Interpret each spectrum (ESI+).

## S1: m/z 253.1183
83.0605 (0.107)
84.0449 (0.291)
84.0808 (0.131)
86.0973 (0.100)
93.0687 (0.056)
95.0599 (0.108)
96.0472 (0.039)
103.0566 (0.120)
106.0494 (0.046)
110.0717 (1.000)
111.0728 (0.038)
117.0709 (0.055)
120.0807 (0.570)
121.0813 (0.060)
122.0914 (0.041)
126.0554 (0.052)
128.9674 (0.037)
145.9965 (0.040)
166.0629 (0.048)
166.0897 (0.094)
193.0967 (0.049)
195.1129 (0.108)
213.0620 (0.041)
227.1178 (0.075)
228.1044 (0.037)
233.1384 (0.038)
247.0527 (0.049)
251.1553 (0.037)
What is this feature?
Best ion formula, uncertain: C12H17N2O4+. Class: Carboxylic acids and derivatives. RT 95 s.
Annotated peaks: m/z 83.0605 C4H7N2+; m/z 84.0449 C4H6NO+; m/z 84.0808 C5H10N+; m/z 86.0973 C5H12N+; m/z 95.0599 C5H7N2+; m/z 106.0494 C3H8NO3+; m/z 117.0709 C9H9+; m/z 120.0807 C8H10N+; m/z 126.0554 C6H8NO2+; m/z 193.0967 C10H13N2O2+ (loss of C2H4O2); m/z 195.1129 C10H15N2O2+ (loss of C2H2O2)

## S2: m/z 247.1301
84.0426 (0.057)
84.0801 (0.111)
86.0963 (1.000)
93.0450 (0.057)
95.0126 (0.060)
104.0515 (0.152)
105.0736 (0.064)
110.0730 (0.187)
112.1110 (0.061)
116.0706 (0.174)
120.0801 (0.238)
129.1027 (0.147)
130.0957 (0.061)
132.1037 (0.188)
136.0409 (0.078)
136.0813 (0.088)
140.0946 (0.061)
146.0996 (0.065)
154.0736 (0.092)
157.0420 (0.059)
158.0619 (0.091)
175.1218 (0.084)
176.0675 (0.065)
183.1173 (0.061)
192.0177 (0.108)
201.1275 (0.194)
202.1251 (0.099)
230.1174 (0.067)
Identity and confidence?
Likely formula C10H18N2O5 ([M+H]+, ion C10H19N2O5+). Class: Carboxylic acids and derivatives. This scan alone may not settle the call. RT 93 s.
Annotated peaks: m/z 84.0801 C5H10N+; m/z 86.0963 C5H12N+; m/z 93.0450 C5H5N2+; m/z 95.0126 C5H3O2+; m/z 116.0706 C5H10NO2+; m/z 120.0801 C8H10N+; m/z 129.1027 C6H13N2O+
Ranked candidates for C10H18N2O5 [M+H]+: aspartylleucine, CC(C)CC(NC(=O)C(N)CC(=O)O)C(=O)O, p=0.07; Asp-Ile, CCC(C)C(NC(=O)C(N)CC(=O)O)C(=O)O, p=0.05; Leu-Asp, CC(C)CC(N)C(=O)NC(CC(=O)O)C(=O)O, p=0.04; beta-Aspartylleucine, CC(C)CC(NC(=O)CC(N)C(=O)O)C(=O)O, p=0.03; not listed, p=0.81

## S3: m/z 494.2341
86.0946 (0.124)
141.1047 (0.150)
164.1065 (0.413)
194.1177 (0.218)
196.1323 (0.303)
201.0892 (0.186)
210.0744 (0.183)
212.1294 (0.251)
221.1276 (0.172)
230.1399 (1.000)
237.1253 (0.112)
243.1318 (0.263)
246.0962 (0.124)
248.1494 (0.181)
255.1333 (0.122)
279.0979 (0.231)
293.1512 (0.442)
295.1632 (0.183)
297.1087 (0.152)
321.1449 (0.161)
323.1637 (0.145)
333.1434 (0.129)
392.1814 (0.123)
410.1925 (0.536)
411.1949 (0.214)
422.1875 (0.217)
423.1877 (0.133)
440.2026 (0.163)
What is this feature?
Likely formula C20H35N3O11 ([M+H]+, ion C20H36N3O11+). RT 94 s.
Annotated peaks: m/z 164.1065 C10H14NO+; m/z 194.1177 C11H16NO2+; m/z 201.0892 C11H11N3O+•; m/z 212.1294 C11H18NO3+; m/z 221.1276 C12H17N2O2+; m/z 230.1399 C11H20NO4+; m/z 237.1253 C15H15N3+•; m/z 246.0962 C10H16NO6+; m/z 248.1494 C11H22NO5+; m/z 255.1333 C12H19N2O4+; m/z 333.1434 C17H21N2O5+; m/z 392.1814 C19H26N3O6+; m/z 410.1925 C19H28N3O7+ (loss of CH8O4); m/z 422.1875 C17H30N2O10+•; m/z 423.1877 C18H31O11+ (loss of C2H5N3); m/z 440.2026 C20H30N3O8+ (loss of 3 H2O)

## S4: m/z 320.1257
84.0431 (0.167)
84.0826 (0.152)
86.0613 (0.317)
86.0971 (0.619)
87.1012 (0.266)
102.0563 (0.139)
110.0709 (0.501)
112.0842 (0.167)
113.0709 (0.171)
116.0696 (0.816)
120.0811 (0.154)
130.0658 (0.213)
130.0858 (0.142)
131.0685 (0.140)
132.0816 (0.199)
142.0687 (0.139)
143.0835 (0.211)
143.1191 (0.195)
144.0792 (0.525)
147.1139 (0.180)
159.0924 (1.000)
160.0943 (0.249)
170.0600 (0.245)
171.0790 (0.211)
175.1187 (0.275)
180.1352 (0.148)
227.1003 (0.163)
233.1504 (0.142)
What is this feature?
[M+H]+ of C15H17N3O5; a weak lead is Tryptophyl-Aspartate, NC(Cc1c[nH]c2ccccc12)C(=O)NC(CC(=O)O)C(=O)O or something close to it. RT 95 s.

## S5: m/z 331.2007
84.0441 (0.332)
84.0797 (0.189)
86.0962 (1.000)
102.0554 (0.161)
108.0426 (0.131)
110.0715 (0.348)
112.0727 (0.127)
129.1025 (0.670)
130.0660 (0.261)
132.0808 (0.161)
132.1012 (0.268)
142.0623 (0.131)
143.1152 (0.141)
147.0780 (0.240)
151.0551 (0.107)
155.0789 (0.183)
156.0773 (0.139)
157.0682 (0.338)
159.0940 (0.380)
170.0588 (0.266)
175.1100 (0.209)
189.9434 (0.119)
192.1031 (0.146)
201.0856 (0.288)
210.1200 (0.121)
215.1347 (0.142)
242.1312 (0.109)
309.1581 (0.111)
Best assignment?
Fragments with one fitting formula: 132.0808 C9H10N+, 130.0660 C9H8N+, 102.0554 C4H8NO2+, 86.0962 C5H12N+, 84.0441 C4H6NO+. Possible markers: 130.0660 (indole methylene), 86.0962 (leucine or isoleucine immonium), 84.0441 (glutamate or glutamine fragment). RT 89 s.

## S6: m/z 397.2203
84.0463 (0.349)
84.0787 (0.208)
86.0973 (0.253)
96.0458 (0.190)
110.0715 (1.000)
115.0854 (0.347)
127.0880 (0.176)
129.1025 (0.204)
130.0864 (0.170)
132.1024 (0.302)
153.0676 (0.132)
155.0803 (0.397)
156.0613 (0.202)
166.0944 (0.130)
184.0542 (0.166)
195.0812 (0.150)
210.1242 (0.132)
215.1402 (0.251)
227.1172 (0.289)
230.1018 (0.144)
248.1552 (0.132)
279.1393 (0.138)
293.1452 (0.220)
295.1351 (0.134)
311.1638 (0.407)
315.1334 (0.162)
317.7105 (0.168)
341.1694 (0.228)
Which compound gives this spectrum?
Best ion formula, uncertain: C17H29N6O5+. This scan alone may not settle the call. RT 90 s.
Annotated peaks: m/z 86.0973 C5H12N+; m/z 110.0715 C5H8N3+; m/z 129.1025 C6H13N2O+; m/z 130.0864 C6H12NO2+; m/z 132.1024 C6H14NO2+; m/z 155.0803 C5H9N5O+•; m/z 210.1242 C10H16N3O2+; m/z 215.1402 C10H19N2O3+; m/z 227.1172 C14H15N2O+; m/z 230.1018 C10H16NO5+; m/z 311.1638 C16H19N6O+ (loss of CH10O4); m/z 315.1334 C15H17N5O3+•; m/z 341.1694 C14H23N5O5+•

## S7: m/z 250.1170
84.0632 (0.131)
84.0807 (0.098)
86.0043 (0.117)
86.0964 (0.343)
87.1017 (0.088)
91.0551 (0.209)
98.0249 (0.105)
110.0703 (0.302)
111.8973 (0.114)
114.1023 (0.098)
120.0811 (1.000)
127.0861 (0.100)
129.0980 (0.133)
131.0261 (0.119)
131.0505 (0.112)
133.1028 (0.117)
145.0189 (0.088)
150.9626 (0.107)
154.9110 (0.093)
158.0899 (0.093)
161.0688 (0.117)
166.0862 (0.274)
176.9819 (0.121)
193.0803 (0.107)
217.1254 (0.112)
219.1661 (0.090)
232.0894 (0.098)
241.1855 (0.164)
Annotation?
Likely formula C10H17N3O3 ([M+Na]+, ion C10H17N3NaO3+). Another ion of the same compound would help confirm this. RT 95 s.
Annotated peaks: m/z 84.0807 C5H10N+; m/z 86.0964 C5H12N+; m/z 91.0551 C7H7+; m/z 114.1023 C5H12N3+; m/z 120.0811 C8H10N+; m/z 127.0861 C6H11N2O+; m/z 158.0899 C4H13N3NaO2+ (loss of C6H4O); m/z 161.0688 C7H10N2NaO+ (loss of C3H7NO2); m/z 166.0862 C9H12NO2+ (loss of CH5N2NaO)

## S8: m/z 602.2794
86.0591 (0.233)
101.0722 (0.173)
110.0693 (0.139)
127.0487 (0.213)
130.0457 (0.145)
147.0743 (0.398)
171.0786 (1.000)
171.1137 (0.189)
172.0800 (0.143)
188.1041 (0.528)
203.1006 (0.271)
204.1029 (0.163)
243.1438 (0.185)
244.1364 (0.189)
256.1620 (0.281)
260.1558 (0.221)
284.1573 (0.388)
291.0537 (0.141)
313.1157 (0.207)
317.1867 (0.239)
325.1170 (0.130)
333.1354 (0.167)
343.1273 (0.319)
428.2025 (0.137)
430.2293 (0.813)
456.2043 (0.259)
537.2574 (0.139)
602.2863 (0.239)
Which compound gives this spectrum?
Likely formula C24H39N7O11 ([M+H]+, ion C24H40N7O11+). Class: Carboxylic acids and derivatives. This scan alone may not settle the call. RT 93 s.
Annotated peaks: m/z 171.0786 C10H9N3+•; m/z 171.1137 C8H15N2O2+; m/z 188.1041 C7H14N3O3+; m/z 204.1029 C12H14NO2+; m/z 243.1438 C8H17N7O2+•; m/z 256.1620 C7H22N5O5+; m/z 284.1573 C8H22N5O6+; m/z 313.1157 C12H17N4O6+; m/z 317.1867 C18H25N2O3+; m/z 428.2025 C19H30N3O8+; m/z 456.2043 C14H30N7O10+; m/z 537.2574 C23H35N7O8+•

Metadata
Species: Cutibacterium acnes
Mass spectrometer: maXis
Preparation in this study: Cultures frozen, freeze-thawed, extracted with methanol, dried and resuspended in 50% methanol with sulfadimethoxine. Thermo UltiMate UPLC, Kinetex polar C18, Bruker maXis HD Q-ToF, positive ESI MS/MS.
Material: bacterial culture
Medium: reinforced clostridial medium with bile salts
Strain: Propionibacterium acnes HL005PA3
Method: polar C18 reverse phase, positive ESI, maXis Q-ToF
Time: 72 h anaerobic incubation
Extract: methanol
Project: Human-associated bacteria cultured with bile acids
